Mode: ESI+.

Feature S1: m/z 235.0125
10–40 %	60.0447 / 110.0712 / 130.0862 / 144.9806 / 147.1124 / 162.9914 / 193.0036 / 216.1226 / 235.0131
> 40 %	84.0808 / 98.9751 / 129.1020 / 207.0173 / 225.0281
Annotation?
Reads as calcium adduct ion (CaC6H11O7+). Confidence 0.51. tR 0.3 min.

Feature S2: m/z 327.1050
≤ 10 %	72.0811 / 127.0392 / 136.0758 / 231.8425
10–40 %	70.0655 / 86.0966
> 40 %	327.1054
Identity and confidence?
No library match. No confident formula. Small ions: 136.0758 C8H10NO+, 127.0392 C6H7O3+, 86.0966 C5H12N+, 72.0811 C4H10N+, 70.0655 C4H8N+. Possible markers: 136.0758 (tyrosine immonium), 86.0966 (leucine or isoleucine immonium), 70.0655 (proline immonium). tR 0.7 min.

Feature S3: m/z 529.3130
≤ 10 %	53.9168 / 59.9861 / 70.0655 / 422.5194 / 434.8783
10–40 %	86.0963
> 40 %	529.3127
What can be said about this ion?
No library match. No confident formula. Small ions: 86.0963 C5H12N+, 70.0655 C4H8N+. Possible markers: 86.0963 (leucine or isoleucine immonium), 70.0655 (proline immonium). tR 3.3 min.

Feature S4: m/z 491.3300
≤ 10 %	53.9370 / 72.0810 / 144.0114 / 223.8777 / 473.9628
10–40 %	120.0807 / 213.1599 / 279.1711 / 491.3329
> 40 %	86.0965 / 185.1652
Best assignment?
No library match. Ranked ion formulas (unconfirmed): C28H47N2O3S+, score 0.27. Small ions: 120.0807 C8H10N+, 86.0965 C5H12N+, 72.0810 C4H10N+. Possible markers: 86.0965 (leucine or isoleucine immonium). tR 3.7 min.

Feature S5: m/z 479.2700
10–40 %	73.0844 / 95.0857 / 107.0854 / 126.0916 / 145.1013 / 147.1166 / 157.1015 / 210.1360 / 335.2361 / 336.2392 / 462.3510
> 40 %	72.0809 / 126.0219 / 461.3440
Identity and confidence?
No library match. No confident formula. Small ions: 157.1015 C12H13+, 147.1166 C11H15+, 145.1013 C11H13+, 126.0916 C7H12NO+, 107.0854 C8H11+, 95.0857 C7H11+, 72.0809 C4H10N+. tR 3.8 min.

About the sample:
Source: Rattus
MS platform: Q Exactive
Preparation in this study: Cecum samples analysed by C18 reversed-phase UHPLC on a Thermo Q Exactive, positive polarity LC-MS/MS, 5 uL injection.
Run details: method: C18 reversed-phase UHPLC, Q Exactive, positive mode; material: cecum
Project: SEED - Rat Cecum
